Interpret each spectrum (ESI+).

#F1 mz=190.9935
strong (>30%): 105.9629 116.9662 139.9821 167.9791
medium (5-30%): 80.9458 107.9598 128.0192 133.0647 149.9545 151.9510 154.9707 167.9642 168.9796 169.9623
Likely inorganic or metal-containing ion. Elutes at 1.6 min.

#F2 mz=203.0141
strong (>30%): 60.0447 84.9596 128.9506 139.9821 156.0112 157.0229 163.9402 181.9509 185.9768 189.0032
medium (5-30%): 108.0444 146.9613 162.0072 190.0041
No confident formula. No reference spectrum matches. Elutes at 2.3 min.

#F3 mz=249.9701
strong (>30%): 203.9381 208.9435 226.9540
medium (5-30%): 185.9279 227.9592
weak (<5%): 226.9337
Likely inorganic or metal-containing ion. Elutes at 1.6 min.

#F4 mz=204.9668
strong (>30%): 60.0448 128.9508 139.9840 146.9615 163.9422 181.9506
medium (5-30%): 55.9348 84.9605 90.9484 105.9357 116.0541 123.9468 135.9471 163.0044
Likely inorganic or metal-containing ion. Elutes at 1.6 min.

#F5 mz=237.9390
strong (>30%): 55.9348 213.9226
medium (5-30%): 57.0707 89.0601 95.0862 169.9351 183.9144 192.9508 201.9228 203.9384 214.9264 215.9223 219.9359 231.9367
Likely inorganic or metal-containing ion. Elutes at 1.9 min.

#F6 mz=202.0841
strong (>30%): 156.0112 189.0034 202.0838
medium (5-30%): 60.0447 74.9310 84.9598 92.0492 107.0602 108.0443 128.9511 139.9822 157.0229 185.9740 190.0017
The ion is C10H13NNaO2+. Another ion of the same compound would help confirm this. Much of the strong signal is not assigned to this ion. Elutes at 2.2 min.

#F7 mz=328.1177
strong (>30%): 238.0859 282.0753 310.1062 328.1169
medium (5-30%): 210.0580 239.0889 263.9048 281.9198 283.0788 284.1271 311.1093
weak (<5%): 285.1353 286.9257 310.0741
Likely formula C18H17NO5 ([M+H]+, ion C18H18NO5+). This scan alone may not settle the call. Elutes at 1.8 min.
Peak formulas, by exact mass: 238.0859 = C15H12NO2+ (loss of C3H6O3); 282.0753 = C16H12NO4+ (loss of C2H6O); 284.1271 = C17H18NO3+ (loss of CO2); 310.1062 = C18H16NO4+ (loss of H2O); 328.1169 = C18H18NO5+ (precursor)

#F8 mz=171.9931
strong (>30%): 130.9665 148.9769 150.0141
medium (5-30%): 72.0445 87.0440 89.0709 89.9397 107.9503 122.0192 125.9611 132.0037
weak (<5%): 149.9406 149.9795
Likely inorganic or metal-containing ion. Elutes at 1.8 min.

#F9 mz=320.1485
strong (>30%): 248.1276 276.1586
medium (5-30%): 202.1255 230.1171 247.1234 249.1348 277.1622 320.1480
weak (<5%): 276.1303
Tentative composition C17H22NO5+. Elutes at 1.9 min.
Peak formulas, by exact mass: 230.1171 = C14H16NO2+ (loss of C3H6O3); 248.1276 = C14H18NO3+ (loss of C3H4O2); 276.1586 = C16H22NO3+ (loss of CO2); 320.1480 = C17H22NO5+ (precursor)

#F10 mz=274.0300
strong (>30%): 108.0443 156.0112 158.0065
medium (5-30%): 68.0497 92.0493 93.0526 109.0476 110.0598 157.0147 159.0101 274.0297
No confident formula. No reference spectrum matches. Elutes at 2.0 min.

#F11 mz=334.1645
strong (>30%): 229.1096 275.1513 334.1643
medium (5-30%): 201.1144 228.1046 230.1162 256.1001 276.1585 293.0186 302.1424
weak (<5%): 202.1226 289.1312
Tentative composition C18H24NO5+. Elutes at 2.0 min.
Peak formulas, by exact mass: 201.1144 = C13H15NO+•; 202.1226 = C13H16NO+; 229.1096 = C14H15NO2+•; 230.1162 = C14H16NO2+; 275.1513 = C16H21NO3+•; 276.1585 = C16H22NO3+ (loss of C2H2O2); 334.1643 = C18H24NO5+ (precursor)

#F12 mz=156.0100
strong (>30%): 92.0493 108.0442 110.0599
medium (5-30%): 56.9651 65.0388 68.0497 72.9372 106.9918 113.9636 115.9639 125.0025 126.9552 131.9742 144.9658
Likely formula C6H5NO2S ([M+H]+, ion C6H6NO2S+). Elutes at 2.3 min.
Peak formulas, by exact mass: 65.0388 = C5H5+ (loss of CHNO2S); 68.0497 = C4H6N+ (loss of C2O2S); 92.0493 = C6H6N+ (loss of O2S); 108.0442 = C6H6NO+ (loss of OS); 113.9636 = C3NO2S+ (loss of C3H6)

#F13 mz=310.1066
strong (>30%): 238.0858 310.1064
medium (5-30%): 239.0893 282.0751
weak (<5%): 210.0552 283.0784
Tentative composition C18H16NO4+. Elutes at 1.8 min.
Peak formulas, by exact mass: 210.0552 = C13H8NO2+; 238.0858 = C15H12NO2+ (loss of C3H4O2); 282.0751 = C16H12NO4+ (loss of C2H4); 310.1064 = C18H16NO4+ (precursor)

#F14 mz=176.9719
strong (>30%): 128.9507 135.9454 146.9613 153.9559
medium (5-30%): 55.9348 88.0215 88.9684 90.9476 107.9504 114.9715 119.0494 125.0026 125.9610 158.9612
Likely inorganic or metal-containing ion. Elutes at 2.0 min.

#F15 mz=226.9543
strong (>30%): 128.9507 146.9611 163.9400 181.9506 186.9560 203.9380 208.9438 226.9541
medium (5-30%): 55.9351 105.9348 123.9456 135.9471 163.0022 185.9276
Likely inorganic or metal-containing ion. Elutes at 1.7 min.

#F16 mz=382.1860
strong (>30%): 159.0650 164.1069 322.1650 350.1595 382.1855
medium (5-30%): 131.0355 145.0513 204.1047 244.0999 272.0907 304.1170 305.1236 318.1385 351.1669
Losses from the precursor: CH4O to 350.1595, C2H4O2 to 322.1650. No confident formula. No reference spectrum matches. Elutes at 2.0 min.

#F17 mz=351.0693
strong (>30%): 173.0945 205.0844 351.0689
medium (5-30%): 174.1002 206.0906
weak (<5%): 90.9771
Ranked ion formulas (unconfirmed): C10H16N4O8P+ (score 0.15, explains 79%). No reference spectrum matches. Elutes at 2.1 min.

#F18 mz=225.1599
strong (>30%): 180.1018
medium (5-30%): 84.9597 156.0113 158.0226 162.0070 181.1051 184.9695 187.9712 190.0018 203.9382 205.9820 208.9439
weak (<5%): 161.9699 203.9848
Tentative composition C12H21N2O2+. This spectrum alone may not be enough to confirm it. Elutes at 2.2 min.
Peak formulas, by exact mass: 180.1018 = C10H14NO2+ (loss of C2H7N)

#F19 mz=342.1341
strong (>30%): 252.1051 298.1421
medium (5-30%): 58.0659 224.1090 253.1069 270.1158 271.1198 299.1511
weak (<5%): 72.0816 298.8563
Tentative composition C19H20NO5+. Another ion of the same compound would help confirm this. Elutes at 2.1 min.
Peak formulas, by exact mass: 58.0659 = C3H8N+; 72.0816 = C4H10N+; 298.1421 = C18H20NO3+ (loss of CO2)

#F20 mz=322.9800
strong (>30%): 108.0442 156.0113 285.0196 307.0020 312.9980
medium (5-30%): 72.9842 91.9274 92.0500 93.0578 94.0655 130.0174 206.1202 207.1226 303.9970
No confident formula. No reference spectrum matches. Elutes at 2.3 min.

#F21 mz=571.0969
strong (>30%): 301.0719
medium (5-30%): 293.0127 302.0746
Ranked ion formulas (unconfirmed): C29H19N2O11+ (score 0.09, explains 100%). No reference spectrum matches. Elutes at 1.9 min.

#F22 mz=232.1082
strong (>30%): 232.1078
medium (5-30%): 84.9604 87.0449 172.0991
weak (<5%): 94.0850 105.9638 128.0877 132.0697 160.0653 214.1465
Likely formula C12H13N3O2 ([M+H]+, ion C12H14N3O2+). Elutes at 1.8 min.
Peak formulas, by exact mass: 87.0449 = C4H7O2+; 172.0991 = C11H12N2+•; 232.1078 = C12H14N3O2+ (precursor)

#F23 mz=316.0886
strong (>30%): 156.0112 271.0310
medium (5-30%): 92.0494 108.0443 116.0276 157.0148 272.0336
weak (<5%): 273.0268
Losses from the precursor: C2H7N to 271.0310. No confident formula. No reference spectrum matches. Elutes at 2.0 min.

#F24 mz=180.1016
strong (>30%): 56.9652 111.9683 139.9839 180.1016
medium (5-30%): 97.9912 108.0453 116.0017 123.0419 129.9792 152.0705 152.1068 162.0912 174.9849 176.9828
Likely formula C10H13NO2 ([M+H]+, ion C10H14NO2+). Much of the strong signal is not assigned to this ion. Elutes at 1.6 min.

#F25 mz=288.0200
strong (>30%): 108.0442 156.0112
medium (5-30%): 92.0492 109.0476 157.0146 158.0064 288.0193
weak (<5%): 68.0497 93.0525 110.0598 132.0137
Tentatively Cc1onc(NS(=O)(=O)c2ccc(N)cc2)c1Cl (C10H10ClN3O3S, [M+H]+). Elutes at 2.3 min.
Candidates for C10H10ClN3O3S [M+H]+, with the chance of each: Cc1onc(NS(=O)(=O)c2ccc(N)cc2)c1Cl: 0.67; something else: 0.33
Peak formulas, by exact mass: 68.0497 = C4H6N+; 92.0492 = C6H6N+; 108.0442 = C6H6NO+; 110.0598 = C6H8NO+; 156.0112 = C6H6NO2S+; 288.0193 = C10H11ClN3O3S+ (precursor)

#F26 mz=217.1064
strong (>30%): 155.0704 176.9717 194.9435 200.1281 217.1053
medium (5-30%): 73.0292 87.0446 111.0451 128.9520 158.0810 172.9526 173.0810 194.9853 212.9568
No confident formula. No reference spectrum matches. Elutes at 2.2 min.

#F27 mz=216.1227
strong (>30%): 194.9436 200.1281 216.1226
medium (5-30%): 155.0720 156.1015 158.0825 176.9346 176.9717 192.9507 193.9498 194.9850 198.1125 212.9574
The ion is C10H18NO4+. This scan alone may not settle the call. Much of the strong signal is not assigned to this ion. Elutes at 1.7 min.

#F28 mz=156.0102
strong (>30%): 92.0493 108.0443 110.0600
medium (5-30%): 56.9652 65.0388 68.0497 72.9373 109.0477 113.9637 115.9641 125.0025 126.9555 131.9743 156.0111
Likely formula C6H5NO2S ([M+H]+, ion C6H6NO2S+). This scan alone may not settle the call. Elutes at 1.9 min.
Peak formulas, by exact mass: 65.0388 = C5H5+ (loss of CHNO2S); 68.0497 = C4H6N+ (loss of C2O2S); 92.0493 = C6H6N+ (loss of O2S); 108.0443 = C6H6NO+ (loss of OS); 113.9637 = C3NO2S+ (loss of C3H6); 156.0111 = C6H6NO2S+ (precursor)

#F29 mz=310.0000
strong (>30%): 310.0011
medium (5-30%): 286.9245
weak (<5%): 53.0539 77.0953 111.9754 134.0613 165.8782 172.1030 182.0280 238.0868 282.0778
Tentative composition C10H10ClN3NaO3S+. Another ion of the same compound would help confirm this. Elutes at 2.3 min.

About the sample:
Mass spectrometer: Q Exactive
Preparation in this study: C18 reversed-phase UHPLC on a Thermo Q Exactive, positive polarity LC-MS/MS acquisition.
Run details: method: C18 RP-UHPLC, positive mode, Q Exactive; run type: standard
Data set: ONR HumanStudy
Keywords: Sleep
Repository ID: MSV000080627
